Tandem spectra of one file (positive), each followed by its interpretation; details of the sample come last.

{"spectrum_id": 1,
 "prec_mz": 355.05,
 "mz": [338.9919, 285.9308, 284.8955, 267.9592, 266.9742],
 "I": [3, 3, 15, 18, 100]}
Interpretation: Reads as inorganic or metal-containing ion. Observed at 3869 s.

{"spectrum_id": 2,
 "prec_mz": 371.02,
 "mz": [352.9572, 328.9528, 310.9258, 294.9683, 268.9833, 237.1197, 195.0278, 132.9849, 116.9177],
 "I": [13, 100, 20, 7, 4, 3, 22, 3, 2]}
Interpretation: Reads as inorganic or metal-containing ion. Observed at 3872 s.

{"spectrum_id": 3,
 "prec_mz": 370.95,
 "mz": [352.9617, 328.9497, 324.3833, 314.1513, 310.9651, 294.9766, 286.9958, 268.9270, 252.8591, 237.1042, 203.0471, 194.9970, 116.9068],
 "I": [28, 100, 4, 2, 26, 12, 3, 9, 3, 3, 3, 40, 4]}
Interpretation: Reads as inorganic or metal-containing ion. Observed at 3873 s.

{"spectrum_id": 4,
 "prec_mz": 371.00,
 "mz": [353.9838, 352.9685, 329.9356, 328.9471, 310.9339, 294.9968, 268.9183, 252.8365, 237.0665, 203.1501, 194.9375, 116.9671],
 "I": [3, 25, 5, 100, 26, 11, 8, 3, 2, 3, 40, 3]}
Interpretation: Reads as inorganic or metal-containing ion. Observed at 3884 s.

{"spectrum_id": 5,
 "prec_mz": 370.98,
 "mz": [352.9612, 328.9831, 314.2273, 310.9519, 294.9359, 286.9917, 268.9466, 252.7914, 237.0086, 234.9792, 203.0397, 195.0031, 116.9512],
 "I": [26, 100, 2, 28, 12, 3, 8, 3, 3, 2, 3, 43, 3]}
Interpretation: Reads as inorganic or metal-containing ion. Observed at 3889 s.

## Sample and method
Organism listed for the study: Uncultured marine microbial community
Acquired on: LTQ
This injection: extract: intact polar lipids; method: positive ionization, LTQ; material: marine particulate organic matter; setting: water column depth 140 m
Study: Intact Polar Lipids from Marine Particulate Org Surface
Repository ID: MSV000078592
